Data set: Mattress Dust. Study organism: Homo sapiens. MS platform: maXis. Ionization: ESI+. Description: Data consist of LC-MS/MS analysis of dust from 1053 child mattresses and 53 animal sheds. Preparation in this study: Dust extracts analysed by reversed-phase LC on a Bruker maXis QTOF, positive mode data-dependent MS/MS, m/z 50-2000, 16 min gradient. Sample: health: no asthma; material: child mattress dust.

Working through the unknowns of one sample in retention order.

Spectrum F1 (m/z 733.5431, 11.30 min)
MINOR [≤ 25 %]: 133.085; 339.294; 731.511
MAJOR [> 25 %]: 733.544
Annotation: Ion formula probably C38H78NaO11+. This scan alone may not settle the call.

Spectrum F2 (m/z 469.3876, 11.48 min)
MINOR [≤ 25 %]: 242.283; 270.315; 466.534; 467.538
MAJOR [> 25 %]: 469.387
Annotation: Ion formula probably C26H54NaO5+. This ion alone may not settle the call.

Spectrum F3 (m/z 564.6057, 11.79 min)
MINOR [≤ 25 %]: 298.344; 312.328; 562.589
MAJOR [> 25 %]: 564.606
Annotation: Ion formula C38H78NO+; adduct and structure open.

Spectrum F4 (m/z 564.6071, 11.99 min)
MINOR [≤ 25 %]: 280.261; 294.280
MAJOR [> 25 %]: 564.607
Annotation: Ion formula probably C38H78NO+. This scan alone may not settle the call.

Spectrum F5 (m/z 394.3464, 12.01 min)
MINOR [≤ 25 %]: 134.096 [C9H12N+]; 135.099; 322.251 [C23H32N+ from *C(C)(C)c1ccc(Nc2ccc(C(C)(C)CC(C)(C)C)cc2)cc1]; 323.259; 324.260
MAJOR [> 25 %]: 394.347 [C28H44N+ precursor]
Annotation: [M+H]+ of C28H43N, probably DODPA, CC(C)(C)CC(C)(C)c1ccc(Nc2ccc(C(C)(C)CC(C)(C)C)cc2)cc1. Class: Benzene and substituted derivatives. (p = 0.71).
Chance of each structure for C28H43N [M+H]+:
- DODPA, CC(C)(C)CC(C)(C)c1ccc(Nc2ccc(C(C)(C)CC(C)(C)C)cc2)cc1 (0.71)
- CCCCCC(C)(C)c1ccc(Nc2ccc(C(C)(C)CCCCC)cc2)cc1 (0.12)
- CCC(C)(C)C(C)(C)c1ccc(Nc2ccc(C(C)(C)C(C)(C)CC)cc2)cc1 (0.04)
- not listed (0.13)

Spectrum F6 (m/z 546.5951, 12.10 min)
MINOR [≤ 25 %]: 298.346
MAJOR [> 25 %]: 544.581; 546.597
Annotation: Ion formula probably C38H76N+. This scan alone may not settle the call.

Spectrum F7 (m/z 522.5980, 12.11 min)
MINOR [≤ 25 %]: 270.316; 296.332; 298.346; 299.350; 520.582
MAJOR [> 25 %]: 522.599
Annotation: Ion formula C36H76N+; adduct and structure open.

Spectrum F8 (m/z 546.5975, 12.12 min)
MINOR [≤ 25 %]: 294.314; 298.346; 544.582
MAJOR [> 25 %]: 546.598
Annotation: Likely formula C38H76N ([M]+, ion C38H76N+).

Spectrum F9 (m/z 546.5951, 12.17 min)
MINOR [≤ 25 %]: 294.314 [C20H40N+]; 296.331 [C20H42N+]; 298.344 [C20H44N+]; 544.577
MAJOR [> 25 %]: 546.595 [C38H76N+ precursor]
Annotation: Likely formula C38H76N ([M]+, ion C38H76N+). Class: Organonitrogen compounds. (p = 0.84).
Chance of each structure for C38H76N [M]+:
- CCCCCC=CCC=CCCCCCCCC[N+](C)(C)CCCCCCCCCCCCCCCCCC (in silico) (0.20)
- not listed (0.80)

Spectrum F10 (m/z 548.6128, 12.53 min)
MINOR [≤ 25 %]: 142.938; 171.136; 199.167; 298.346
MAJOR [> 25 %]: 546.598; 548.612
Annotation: Ion formula probably C38H78N+.

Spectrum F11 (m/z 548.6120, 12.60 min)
MINOR [≤ 25 %]: 142.939; 171.136; 294.324; 296.329 [C20H42N+]; 297.334; 298.346 [C20H44N+]; 299.349; 546.595
MAJOR [> 25 %]: 548.612 [C38H78N+ precursor]
Annotation: Tentatively dimethyl-[(Z)-octadec-9-enyl]-octadecylazanium, CCCCCCCCC=CCCCCCCCC[N+](C)(C)CCCCCCCCCCCCCCCCCC or a related isomer (C38H78N, [M]+). Class: Organonitrogen compounds. (p = 0.58).
Chance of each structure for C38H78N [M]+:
- dimethyl-[(Z)-octadec-9-enyl]-octadecylazanium, CCCCCCCCC=CCCCCCCCC[N+](C)(C)CCCCCCCCCCCCCCCCCC (0.58)
- not listed (0.42)

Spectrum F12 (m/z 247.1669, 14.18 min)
MINOR [≤ 25 %]: 107.060 [C6H7N2+]; 125.089; 165.113 [C8H13N4+ loss of C4H6N2]; 189.114 [C10H13N4+ loss of C2H6N2]; 206.138 [C10H16N5+ loss of C2H3N]
MAJOR [> 25 %]: 124.087 [C6H10N3+]; 148.088 [C8H10N3+ loss of C4H9N3]
Annotation: Ion formula probably C12H19N6+. (p = 0.74)

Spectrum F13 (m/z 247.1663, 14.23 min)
MINOR [≤ 25 %]: 107.060 [C6H7N2+]; 125.090; 165.112 [C8H13N4+ loss of C4H6N2]; 189.112 [C10H13N4+ loss of C2H6N2]
MAJOR [> 25 %]: 124.087 [C6H10N3+]; 148.086 [C8H10N3+ loss of C4H9N3]
Annotation: Ion formula probably C12H19N6+. (p = 0.74)

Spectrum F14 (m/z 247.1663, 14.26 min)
MINOR [≤ 25 %]: 107.059 [C6H7N2+]; 125.088; 165.114 [C8H13N4+ loss of C4H6N2]; 189.112 [C10H13N4+ loss of C2H6N2]
MAJOR [> 25 %]: 124.087 [C6H10N3+]; 148.087 [C8H10N3+ loss of C4H9N3]
Annotation: Ion formula probably C12H19N6+. (p = 0.74)
